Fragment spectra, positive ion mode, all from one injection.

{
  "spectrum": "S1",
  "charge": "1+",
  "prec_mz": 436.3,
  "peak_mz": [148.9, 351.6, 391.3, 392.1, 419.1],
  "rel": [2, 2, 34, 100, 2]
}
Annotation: Tentative composition C26H46NO4+. This spectrum alone may not be enough to confirm it. It comes off at 587 s. CE 35.

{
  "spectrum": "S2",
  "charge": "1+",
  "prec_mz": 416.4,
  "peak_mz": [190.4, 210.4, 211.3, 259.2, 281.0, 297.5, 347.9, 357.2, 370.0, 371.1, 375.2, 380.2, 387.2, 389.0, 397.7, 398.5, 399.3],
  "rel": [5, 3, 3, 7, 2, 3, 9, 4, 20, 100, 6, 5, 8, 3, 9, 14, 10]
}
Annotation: Tentative composition C24H50NO4+. This spectrum alone may not be enough to confirm it. It comes off at 588 s. CE 35.

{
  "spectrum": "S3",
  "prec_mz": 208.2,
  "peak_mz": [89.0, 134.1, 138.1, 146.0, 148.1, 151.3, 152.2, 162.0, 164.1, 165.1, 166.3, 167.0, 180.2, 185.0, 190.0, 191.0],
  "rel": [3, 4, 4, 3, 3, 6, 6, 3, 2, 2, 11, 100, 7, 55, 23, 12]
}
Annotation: Tentative composition C10H26NO3+. This spectrum alone may not be enough to confirm it. It comes off at 588 s. CE 35.

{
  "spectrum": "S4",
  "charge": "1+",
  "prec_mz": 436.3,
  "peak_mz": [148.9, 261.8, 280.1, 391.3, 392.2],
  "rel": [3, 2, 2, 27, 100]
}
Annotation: Tentative composition C26H46NO4+. This spectrum alone may not be enough to confirm it. It comes off at 590 s. CE 35.

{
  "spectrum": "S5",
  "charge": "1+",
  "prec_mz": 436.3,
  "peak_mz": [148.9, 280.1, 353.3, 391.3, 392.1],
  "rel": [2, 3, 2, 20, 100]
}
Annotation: Tentative composition C26H46NO4+. This spectrum alone may not be enough to confirm it. It comes off at 594 s. CE 35.

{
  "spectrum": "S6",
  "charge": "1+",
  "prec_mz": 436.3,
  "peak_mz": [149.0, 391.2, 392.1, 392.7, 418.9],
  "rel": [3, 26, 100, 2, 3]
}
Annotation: Tentative composition C26H46NO4+. This spectrum alone may not be enough to confirm it. It comes off at 596 s. CE 35.

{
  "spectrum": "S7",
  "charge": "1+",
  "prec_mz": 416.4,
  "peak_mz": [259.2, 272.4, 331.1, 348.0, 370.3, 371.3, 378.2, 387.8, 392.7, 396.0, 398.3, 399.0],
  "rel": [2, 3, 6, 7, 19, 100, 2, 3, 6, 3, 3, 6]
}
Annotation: Tentative composition C24H50NO4+. This spectrum alone may not be enough to confirm it. It comes off at 598 s. CE 35.

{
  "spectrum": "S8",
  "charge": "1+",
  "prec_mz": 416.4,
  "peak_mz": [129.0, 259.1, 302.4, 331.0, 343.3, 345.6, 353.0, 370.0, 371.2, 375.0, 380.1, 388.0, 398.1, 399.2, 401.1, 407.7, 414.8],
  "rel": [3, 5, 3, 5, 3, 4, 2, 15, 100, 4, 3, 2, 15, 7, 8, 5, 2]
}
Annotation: Tentative composition C24H50NO4+. This spectrum alone may not be enough to confirm it. It comes off at 600 s. CE 35.

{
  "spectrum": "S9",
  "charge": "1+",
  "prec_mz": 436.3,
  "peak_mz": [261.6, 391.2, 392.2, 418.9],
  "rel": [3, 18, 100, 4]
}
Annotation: Tentative composition C26H46NO4+. This spectrum alone may not be enough to confirm it. It comes off at 601 s. CE 35.

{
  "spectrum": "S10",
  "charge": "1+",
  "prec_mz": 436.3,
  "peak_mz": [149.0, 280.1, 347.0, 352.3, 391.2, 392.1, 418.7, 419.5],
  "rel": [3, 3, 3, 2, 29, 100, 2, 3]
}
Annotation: Tentative composition C26H46NO4+. This spectrum alone may not be enough to confirm it. It comes off at 604 s. CE 35.

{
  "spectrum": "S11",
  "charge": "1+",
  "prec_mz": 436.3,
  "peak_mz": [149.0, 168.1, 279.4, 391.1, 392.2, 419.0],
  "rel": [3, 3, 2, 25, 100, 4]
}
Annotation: Tentative composition C26H46NO4+. This spectrum alone may not be enough to confirm it. It comes off at 606 s. CE 35.

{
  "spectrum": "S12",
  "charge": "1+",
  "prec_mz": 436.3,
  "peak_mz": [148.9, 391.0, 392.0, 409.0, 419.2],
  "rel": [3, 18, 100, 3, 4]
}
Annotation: Tentative composition C26H46NO4+. This spectrum alone may not be enough to confirm it. It comes off at 609 s. CE 35.

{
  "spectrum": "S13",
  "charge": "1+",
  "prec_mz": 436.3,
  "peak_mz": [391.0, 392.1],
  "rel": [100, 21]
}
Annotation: Tentative composition C26H46NO4+. This spectrum alone may not be enough to confirm it. It comes off at 611 s. CE 35.

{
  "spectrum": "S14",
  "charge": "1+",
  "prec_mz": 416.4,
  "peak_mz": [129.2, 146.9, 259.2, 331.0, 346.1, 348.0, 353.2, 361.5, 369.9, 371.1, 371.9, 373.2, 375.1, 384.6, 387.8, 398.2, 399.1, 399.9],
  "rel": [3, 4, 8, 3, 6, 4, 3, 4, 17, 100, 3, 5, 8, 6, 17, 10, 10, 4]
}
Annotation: Tentative composition C24H50NO4+. This spectrum alone may not be enough to confirm it. It comes off at 612 s. CE 35.

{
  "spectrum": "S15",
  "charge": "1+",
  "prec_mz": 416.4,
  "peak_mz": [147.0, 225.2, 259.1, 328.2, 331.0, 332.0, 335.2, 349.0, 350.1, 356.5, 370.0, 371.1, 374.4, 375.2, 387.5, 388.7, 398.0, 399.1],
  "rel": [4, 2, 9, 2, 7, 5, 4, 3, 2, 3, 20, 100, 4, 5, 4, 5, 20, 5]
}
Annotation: Tentative composition C24H50NO4+. This spectrum alone may not be enough to confirm it. It comes off at 614 s. CE 35.

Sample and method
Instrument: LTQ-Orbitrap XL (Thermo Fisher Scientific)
Sample: blank or medium control
Dataset: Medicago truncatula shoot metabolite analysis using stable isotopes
